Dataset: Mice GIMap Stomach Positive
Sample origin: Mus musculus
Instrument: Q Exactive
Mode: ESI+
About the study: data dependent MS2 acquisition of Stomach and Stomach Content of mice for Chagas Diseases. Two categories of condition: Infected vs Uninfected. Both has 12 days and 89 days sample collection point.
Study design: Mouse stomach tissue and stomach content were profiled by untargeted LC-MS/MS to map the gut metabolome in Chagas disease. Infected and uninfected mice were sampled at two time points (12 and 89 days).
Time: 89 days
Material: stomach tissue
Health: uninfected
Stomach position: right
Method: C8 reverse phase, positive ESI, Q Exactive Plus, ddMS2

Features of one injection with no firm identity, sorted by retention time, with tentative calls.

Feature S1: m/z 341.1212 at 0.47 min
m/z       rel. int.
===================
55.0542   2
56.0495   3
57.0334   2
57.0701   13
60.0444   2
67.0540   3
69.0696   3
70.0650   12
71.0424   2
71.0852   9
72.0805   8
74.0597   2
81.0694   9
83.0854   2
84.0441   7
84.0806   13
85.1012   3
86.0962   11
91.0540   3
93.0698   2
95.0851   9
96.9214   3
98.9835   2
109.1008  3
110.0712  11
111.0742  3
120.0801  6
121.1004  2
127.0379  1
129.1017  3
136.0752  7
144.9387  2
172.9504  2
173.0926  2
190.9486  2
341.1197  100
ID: By mass alone: 136.0752 C8H10NO+, 129.1017 C6H13N2O+, 121.1004 C9H13+, 120.0801 C8H10N+, 110.0712 C5H8N3+, 109.1008 C8H13+, 95.0851 C7H11+, 93.0698 C7H9+, 91.0540 C7H7+, 86.0962 C5H12N+, 85.1012 C6H13+, 84.0806 C5H10N+, 84.0441 C4H6NO+, 83.0854 C6H11+, 81.0694 C6H9+, 74.0597 C3H8NO+, 72.0805 C4H10N+, 71.0852 C5H11+, 70.0650 C4H8N+, 69.0696 C5H9+, 67.0540 C5H7+, 60.0444 C2H6NO+, 57.0701 C4H9+, 57.0334 C3H5O+, 56.0495 C3H6N+, 55.0542 C4H7+.

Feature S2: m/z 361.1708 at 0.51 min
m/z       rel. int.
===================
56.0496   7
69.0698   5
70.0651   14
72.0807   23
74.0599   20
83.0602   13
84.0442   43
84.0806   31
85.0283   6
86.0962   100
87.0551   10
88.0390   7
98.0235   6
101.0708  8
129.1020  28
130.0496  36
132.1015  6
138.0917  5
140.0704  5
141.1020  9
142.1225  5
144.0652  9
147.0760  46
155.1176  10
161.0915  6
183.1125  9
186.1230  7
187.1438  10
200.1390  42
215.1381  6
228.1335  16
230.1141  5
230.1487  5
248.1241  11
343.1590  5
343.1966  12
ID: Likely formula C14H24N4O7 ([M+H]+, ion C14H25N4O7+). Class: Polypeptides. Confidence 0.98.
Assigned peaks: 56.0496 = C3H6N+; 69.0698 = C5H9+; 70.0651 = C4H8N+; 72.0807 = C4H10N+; 74.0599 = C3H8NO+; 83.0602 = C4H7N2+; 84.0442 = C4H6NO+; 84.0806 = C5H10N+; 85.0283 = C4H5O2+; 86.0962 = C5H12N+; 87.0551 = C3H7N2O+; 88.0390 = C3H6NO2+; 98.0235 = C4H4NO2+; 101.0708 = C4H9N2O+; 129.1020 = C6H13N2O+; 130.0496 = C5H8NO3+; 132.1015 = C6H14NO2+; 138.0917 = C8H12NO+; 140.0704 = C7H10NO2+; 141.1020 = C7H13N2O+; 142.1225 = C8H16NO+; 144.0652 = C6H10NO3+; 147.0760 = C5H11N2O3+; 155.1176 = C8H15N2O+; 161.0915 = C6H13N2O3+; 183.1125 = C9H15N2O2+; 186.1230 = C8H16N3O2+; 187.1438 = C9H19N2O2+; 200.1390 = C9H18N3O2+; 215.1381 = C10H19N2O3+; 228.1335 = C10H18N3O3+; 230.1487 = C10H20N3O3+; 248.1241 = C9H18N3O5+; 343.1590 = C14H23N4O6+
Chance of each structure for C14H24N4O7 [M+H]+: 8% Asn-Ile-Asp, CCC(C)C(NC(=O)C(N)CC(N)=O)C(=O)NC(CC(=O)O)C(=O)O; 4% Asn-Leu-Asp, CC(C)CC(NC(=O)C(N)CC(N)=O)C(=O)NC(CC(=O)O)C(=O)O; 88% not listed

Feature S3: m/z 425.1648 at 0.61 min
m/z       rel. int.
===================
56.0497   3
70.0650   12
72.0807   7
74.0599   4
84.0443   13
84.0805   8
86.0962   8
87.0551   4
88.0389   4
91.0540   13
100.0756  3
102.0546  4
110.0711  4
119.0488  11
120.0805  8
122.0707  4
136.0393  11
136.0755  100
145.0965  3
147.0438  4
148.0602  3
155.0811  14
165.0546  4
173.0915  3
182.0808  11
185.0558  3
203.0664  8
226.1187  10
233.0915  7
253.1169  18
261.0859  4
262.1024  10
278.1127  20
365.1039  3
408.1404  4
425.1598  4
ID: [M+H]+ of C18H24N4O8; a weak lead is Tyr-Asn-Glu, NC(=O)CC(NC(=O)C(N)Cc1ccc(O)cc1)C(=O)NC(CCC(=O)O)C(=O)O or something close to it. Class: Polypeptides. Confidence 0.55.
Assigned peaks: 70.0650 = C4H8N+; 72.0807 = C4H10N+; 74.0599 = C3H8NO+; 84.0443 = C4H6NO+; 84.0805 = C5H10N+; 86.0962 = C5H12N+; 91.0540 = C7H7+; 102.0546 = C4H8NO2+; 119.0488 = C8H7O+; 120.0805 = C8H10N+; 136.0393 = C7H6NO2+; 136.0755 = C8H10NO+; 155.0811 = C7H11N2O2+; 165.0546 = C9H9O3+; 182.0808 = C9H12NO3+; 203.0664 = C7H11N2O5+; 226.1187 = C10H16N3O3+; 233.0915 = C12H13N2O3+; 253.1169 = C12H17N2O4+; 262.1024 = C9H16N3O6+; 278.1127 = C13H16N3O4+
Chance of each structure for C18H24N4O8 [M+H]+: 55% Tyr-Asn-Glu, NC(=O)CC(NC(=O)C(N)Cc1ccc(O)cc1)C(=O)NC(CCC(=O)O)C(=O)O; 45% not listed

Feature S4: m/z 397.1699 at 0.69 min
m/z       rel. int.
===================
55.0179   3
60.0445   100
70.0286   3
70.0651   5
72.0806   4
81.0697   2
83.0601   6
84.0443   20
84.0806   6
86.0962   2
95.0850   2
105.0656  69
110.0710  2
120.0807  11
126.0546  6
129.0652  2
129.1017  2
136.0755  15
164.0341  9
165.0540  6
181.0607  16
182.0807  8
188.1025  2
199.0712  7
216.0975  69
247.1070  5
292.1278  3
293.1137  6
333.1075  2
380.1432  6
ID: [M+H]+ of C17H24N4O7; a weak lead is Ser-Gln-Tyr, NC(=O)CCC(NC(=O)C(N)CO)C(=O)NC(Cc1ccc(O)cc1)C(=O)O or something close to it. Class: Polypeptides. Confidence 0.61.
Assigned peaks: 60.0445 = C2H6NO+; 70.0651 = C4H8N+; 72.0806 = C4H10N+; 83.0601 = C4H7N2+; 84.0443 = C4H6NO+; 84.0806 = C5H10N+; 105.0656 = C3H9N2O2+; 120.0807 = C8H10N+; 126.0546 = C6H8NO2+; 136.0755 = C8H10NO+; 164.0341 = C8H6NO3+; 165.0540 = C9H9O3+; 181.0607 = C8H9N2O3+; 182.0807 = C9H12NO3+; 199.0712 = C8H11N2O4+; 216.0975 = C8H14N3O4+; 247.1070 = C13H15N2O3+; 380.1432 = C17H22N3O7+
Chance of each structure for C17H24N4O7 [M+H]+: 61% Ser-Gln-Tyr, NC(=O)CCC(NC(=O)C(N)CO)C(=O)NC(Cc1ccc(O)cc1)C(=O)O; 39% not listed

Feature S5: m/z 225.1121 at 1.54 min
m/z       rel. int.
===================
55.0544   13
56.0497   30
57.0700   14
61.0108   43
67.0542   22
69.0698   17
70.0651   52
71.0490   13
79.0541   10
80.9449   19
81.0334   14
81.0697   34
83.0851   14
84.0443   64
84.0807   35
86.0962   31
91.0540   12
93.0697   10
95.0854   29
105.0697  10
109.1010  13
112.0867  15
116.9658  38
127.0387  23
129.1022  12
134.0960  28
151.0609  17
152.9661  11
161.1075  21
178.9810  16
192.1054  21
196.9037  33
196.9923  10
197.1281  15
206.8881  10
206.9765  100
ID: Losses from the precursor: C5H8O4 to 93.0697. By mass alone: 161.1075 C10H13N2+, 134.0960 C9H12N+, 129.1022 C6H13N2O+, 127.0387 C6H7O3+, 109.1010 C8H13+, 105.0697 C8H9+, 95.0854 C7H11+, 93.0697 C7H9+, 91.0540 C7H7+, 86.0962 C5H12N+, 84.0807 C5H10N+, 83.0851 C6H11+, 81.0697 C6H9+, 81.0334 C5H5O+, 79.0541 C6H7+, 71.0490 C4H7O+, 70.0651 C4H8N+, 69.0698 C5H9+, 67.0542 C5H7+, 57.0700 C4H9+, 56.0497 C3H6N+, 55.0544 C4H7+.

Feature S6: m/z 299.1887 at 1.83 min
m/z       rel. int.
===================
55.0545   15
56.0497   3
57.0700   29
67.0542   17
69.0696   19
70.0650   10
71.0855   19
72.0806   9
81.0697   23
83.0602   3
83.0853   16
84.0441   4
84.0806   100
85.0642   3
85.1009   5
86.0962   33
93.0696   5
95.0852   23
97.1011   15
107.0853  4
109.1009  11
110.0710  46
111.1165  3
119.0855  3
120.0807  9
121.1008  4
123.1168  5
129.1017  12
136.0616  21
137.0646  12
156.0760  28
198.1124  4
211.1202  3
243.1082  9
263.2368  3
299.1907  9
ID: By mass alone: 129.1017 C6H13N2O+, 123.1168 C9H15+, 120.0807 C8H10N+, 110.0710 C5H8N3+, 109.1009 C8H13+, 97.1011 C7H13+, 95.0852 C7H11+, 86.0962 C5H12N+, 85.1009 C6H13+, 84.0806 C5H10N+, 83.0853 C6H11+, 81.0697 C6H9+, 72.0806 C4H10N+, 71.0855 C5H11+, 70.0650 C4H8N+, 69.0696 C5H9+, 67.0542 C5H7+, 57.0700 C4H9+, 55.0545 C4H7+.

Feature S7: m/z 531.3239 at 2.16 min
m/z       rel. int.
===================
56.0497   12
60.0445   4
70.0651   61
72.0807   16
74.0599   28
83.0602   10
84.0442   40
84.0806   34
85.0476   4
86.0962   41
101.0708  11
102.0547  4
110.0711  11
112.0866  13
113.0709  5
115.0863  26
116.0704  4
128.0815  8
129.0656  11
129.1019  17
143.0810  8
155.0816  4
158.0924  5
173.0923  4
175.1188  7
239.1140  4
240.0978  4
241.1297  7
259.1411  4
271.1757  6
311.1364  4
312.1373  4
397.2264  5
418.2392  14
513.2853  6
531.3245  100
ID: Likely formula C22H42N8O7 ([M+H]+, ion C22H43N8O7+). Confidence 0.89.
Assigned peaks: 56.0497 = C3H6N+; 60.0445 = C2H6NO+; 70.0651 = C4H8N+; 72.0807 = C4H10N+; 74.0599 = C3H8NO+; 83.0602 = C4H7N2+; 84.0442 = C4H6NO+; 84.0806 = C5H10N+; 86.0962 = C5H12N+; 101.0708 = C4H9N2O+; 102.0547 = C4H8NO2+; 110.0711 = C5H8N3+; 112.0866 = C5H10N3+; 113.0709 = C5H9N2O+; 115.0863 = C5H11N2O+; 116.0704 = C5H10NO2+; 128.0815 = C5H10N3O+; 129.0656 = C5H9N2O2+; 129.1019 = C6H13N2O+; 143.0810 = C6H11N2O2+; 155.0816 = C7H11N2O2+; 158.0924 = C6H12N3O2+; 173.0923 = C7H13N2O3+; 175.1188 = C6H15N4O2+; 239.1140 = C10H15N4O3+; 241.1297 = C10H17N4O3+; 259.1411 = C11H15N8+; 271.1757 = C12H23N4O3+; 418.2392 = C16H32N7O6+; 531.3245 = C22H43N8O7+ precursor
Chance of each structure for C22H42N8O7 [M+H]+: 8% CC(C)CC(NC(=O)C(CCCNC(=N)N)NC(=O)C(NC(=O)C(C)NC(=O)C(C)N)C(C)O)C(=O)O (in silico); 4% CCC(C)C(NC(=O)C(CCCNC(=N)N)NC(=O)C(NC(=O)C(C)NC(=O)C(C)N)C(C)O)C(=O)O (in silico); 88% not listed

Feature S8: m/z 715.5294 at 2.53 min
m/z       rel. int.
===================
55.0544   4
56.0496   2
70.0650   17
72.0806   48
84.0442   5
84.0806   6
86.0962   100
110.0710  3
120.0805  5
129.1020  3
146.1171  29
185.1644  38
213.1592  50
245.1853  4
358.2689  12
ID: By mass alone: 146.1171 C7H16NO2+, 120.0805 C8H10N+, 86.0962 C5H12N+, 84.0806 C5H10N+, 72.0806 C4H10N+, 70.0650 C4H8N+.

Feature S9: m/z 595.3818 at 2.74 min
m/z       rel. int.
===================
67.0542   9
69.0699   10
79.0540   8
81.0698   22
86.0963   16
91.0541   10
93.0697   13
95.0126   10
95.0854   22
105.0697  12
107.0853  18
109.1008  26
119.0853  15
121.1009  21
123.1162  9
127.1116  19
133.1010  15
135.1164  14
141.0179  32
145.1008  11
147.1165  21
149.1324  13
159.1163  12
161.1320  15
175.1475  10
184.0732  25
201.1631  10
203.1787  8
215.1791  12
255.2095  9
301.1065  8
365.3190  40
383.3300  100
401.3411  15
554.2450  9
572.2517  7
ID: By mass alone: 161.1320 C12H17+, 159.1163 C12H15+, 149.1324 C11H17+, 147.1165 C11H15+, 145.1008 C11H13+, 141.0179 C6H5O4+, 135.1164 C10H15+, 133.1010 C10H13+, 127.1116 C8H15O+, 123.1162 C9H15+, 121.1009 C9H13+, 119.0853 C9H11+, 109.1008 C8H13+, 107.0853 C8H11+, 105.0697 C8H9+, 95.0854 C7H11+, 95.0126 C5H3O2+, 93.0697 C7H9+, 91.0541 C7H7+, 86.0963 C5H12N+, 81.0698 C6H9+, 79.0540 C6H7+, 69.0699 C5H9+, 67.0542 C5H7+.

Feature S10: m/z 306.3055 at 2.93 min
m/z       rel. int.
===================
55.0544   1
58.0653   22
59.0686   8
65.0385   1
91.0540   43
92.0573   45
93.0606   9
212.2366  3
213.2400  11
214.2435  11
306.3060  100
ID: By mass alone: 91.0540 C7H7+, 58.0653 C3H8N+.

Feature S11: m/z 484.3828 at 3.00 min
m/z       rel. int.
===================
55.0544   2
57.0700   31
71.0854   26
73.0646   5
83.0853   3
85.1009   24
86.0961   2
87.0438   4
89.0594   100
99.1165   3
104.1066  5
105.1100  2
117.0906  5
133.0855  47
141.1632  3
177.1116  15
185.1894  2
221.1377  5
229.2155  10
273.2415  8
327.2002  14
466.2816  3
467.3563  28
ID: [M+NH4]+ of C24H50O8; a weak lead is CCCCCCCCCCOCCOCCOCCOCCOCCOCCOCCO or something close to it. Class: Organooxygen compounds. Confidence 0.67.
Assigned peaks: 57.0700 = C4H9+; 71.0854 = C5H11+; 73.0646 = C4H9O+; 85.1009 = C6H13+; 87.0438 = C4H7O2+; 89.0594 = C4H9O2+; 117.0906 = C6H13O2+; 133.0855 = C6H13O3+; 177.1116 = C8H17O4+; 221.1377 = C10H21O5+; 229.2155 = C14H29O2+; 327.2002 = C14H31O8+; 467.3563 = C24H51O8+
Chance of each structure for C24H50O8 [M+NH4]+: 67% CCCCCCCCCCOCCOCCOCCOCCOCCOCCOCCO; 33% not listed

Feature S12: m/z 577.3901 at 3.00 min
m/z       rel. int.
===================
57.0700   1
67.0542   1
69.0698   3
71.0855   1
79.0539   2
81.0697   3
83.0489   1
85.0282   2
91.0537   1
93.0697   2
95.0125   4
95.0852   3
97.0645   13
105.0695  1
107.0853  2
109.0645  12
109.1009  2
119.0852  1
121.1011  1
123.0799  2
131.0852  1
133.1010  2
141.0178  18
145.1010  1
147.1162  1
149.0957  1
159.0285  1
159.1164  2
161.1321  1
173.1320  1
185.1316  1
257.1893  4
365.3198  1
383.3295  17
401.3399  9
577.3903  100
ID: Likely formula C28H58O10 ([M+Na]+, ion C28H58NaO10+). Another ion of the same compound would help confirm this. Confidence 0.79.
Assigned peaks: 57.0700 = C4H9+; 67.0542 = C5H7+; 69.0698 = C5H9+; 71.0855 = C5H11+; 79.0539 = C6H7+; 81.0697 = C6H9+; 83.0489 = C5H7O+; 85.0282 = C4H5O2+; 91.0537 = C7H7+; 93.0697 = C7H9+; 95.0125 = C5H3O2+; 95.0852 = C7H11+; 97.0645 = C6H9O+; 105.0695 = C8H9+; 107.0853 = C8H11+; 109.0645 = C7H9O+; 109.1009 = C8H13+; 119.0852 = C9H11+; 121.1011 = C9H13+; 123.0799 = C8H11O+; 131.0852 = C10H11+; 133.1010 = C10H13+; 141.0178 = C6H5O4+; 145.1010 = C11H13+; 147.1162 = C11H15+; 149.0957 = C10H13O+; 159.0285 = C6H7O5+; 159.1164 = C12H15+; 161.1321 = C12H17+; 173.1320 = C13H17+; 185.1316 = C14H17+; 257.1893 = C18H25O+; 401.3399 = C27H45O2+; 577.3903 = C28H58NaO10+ precursor

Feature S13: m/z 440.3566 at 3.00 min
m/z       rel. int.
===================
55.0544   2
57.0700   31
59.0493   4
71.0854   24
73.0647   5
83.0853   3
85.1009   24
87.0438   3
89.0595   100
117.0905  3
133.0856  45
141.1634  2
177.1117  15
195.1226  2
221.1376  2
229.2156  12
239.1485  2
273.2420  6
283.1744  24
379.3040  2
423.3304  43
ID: [M+NH4]+ of C22H46O7; a weak lead is CCCCCCCCCCOCCOCCOCCOCCOCCOCCO or something close to it. Class: Organooxygen compounds. Confidence 0.64.
Assigned peaks: 57.0700 = C4H9+; 71.0854 = C5H11+; 73.0647 = C4H9O+; 85.1009 = C6H13+; 89.0595 = C4H9O2+; 133.0856 = C6H13O3+; 177.1117 = C8H17O4+; 229.2156 = C14H29O2+; 283.1744 = C12H27O7+; 423.3304 = C22H47O7+
Chance of each structure for C22H46O7 [M+NH4]+: 64% CCCCCCCCCCOCCOCCOCCOCCOCCOCCO; 6% CC(C)CCCCCCCOCCOCCOCCOCCOCCOCCO; 30% not listed

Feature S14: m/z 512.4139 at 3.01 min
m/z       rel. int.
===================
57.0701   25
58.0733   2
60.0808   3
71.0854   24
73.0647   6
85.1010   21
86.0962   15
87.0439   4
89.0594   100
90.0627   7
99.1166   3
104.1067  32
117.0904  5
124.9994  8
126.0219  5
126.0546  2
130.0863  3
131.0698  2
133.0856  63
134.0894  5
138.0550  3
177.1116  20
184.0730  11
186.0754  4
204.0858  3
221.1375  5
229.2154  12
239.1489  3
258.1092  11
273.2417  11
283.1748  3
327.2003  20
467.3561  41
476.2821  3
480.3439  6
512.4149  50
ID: Ion formula probably C26H58NO8+. Confidence 0.82.
Assigned peaks: 57.0701 = C4H9+; 71.0854 = C5H11+; 73.0647 = C4H9O+; 85.1010 = C6H13+; 89.0594 = C4H9O2+; 117.0904 = C6H13O2+; 133.0856 = C6H13O3+; 177.1116 = C8H17O4+; 184.0730 = C9H12O4+•; 186.0754 = C8H12NO4+; 221.1375 = C10H21O5+; 229.2154 = C14H29O2+; 273.2417 = C16H33O3+; 327.2003 = C14H31O8+; 467.3561 = C24H51O8+; 512.4149 = C26H58NO8+ precursor

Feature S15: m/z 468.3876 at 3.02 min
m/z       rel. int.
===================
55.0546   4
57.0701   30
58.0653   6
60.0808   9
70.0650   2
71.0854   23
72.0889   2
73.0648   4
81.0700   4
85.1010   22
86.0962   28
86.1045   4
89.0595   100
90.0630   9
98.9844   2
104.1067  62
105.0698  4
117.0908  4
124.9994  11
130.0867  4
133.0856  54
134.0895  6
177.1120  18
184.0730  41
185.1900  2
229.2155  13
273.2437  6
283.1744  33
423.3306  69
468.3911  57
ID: Losses from the precursor: C2H7N to 423.3306. By mass alone: 133.0856 C6H13O3+, 104.1067 C5H14NO+, 89.0595 C4H9O2+, 86.0962 C5H12N+, 85.1010 C6H13+, 71.0854 C5H11+, 60.0808 C3H10N+, 58.0653 C3H8N+, 57.0701 C4H9+.

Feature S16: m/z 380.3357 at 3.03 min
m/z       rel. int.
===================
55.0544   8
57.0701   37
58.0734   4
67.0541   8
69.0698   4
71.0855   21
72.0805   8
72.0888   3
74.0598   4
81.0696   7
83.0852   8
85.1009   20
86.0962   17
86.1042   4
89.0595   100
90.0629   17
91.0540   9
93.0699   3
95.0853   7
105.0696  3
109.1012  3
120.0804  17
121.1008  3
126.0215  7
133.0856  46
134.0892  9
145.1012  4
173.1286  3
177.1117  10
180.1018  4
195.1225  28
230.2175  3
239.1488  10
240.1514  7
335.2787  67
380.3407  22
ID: [M+NH4]+ of C20H42O5; probably 3,6,9,12-Tetraoxatetracosan-1-ol, CCCCCCCCCCCCOCCOCCOCCOCCO or a near isomer. Class: Organooxygen compounds. Confidence 0.74.
Assigned peaks: 55.0544 = C4H7+; 57.0701 = C4H9+; 67.0541 = C5H7+; 71.0855 = C5H11+; 81.0696 = C6H9+; 83.0852 = C6H11+; 85.1009 = C6H13+; 91.0540 = C7H7+; 95.0853 = C7H11+; 195.1225 = C8H19O5+; 335.2787 = C18H39O5+
Chance of each structure for C20H42O5 [M+NH4]+: 74% 3,6,9,12-Tetraoxatetracosan-1-ol, CCCCCCCCCCCCOCCOCCOCCOCCO; 26% not listed
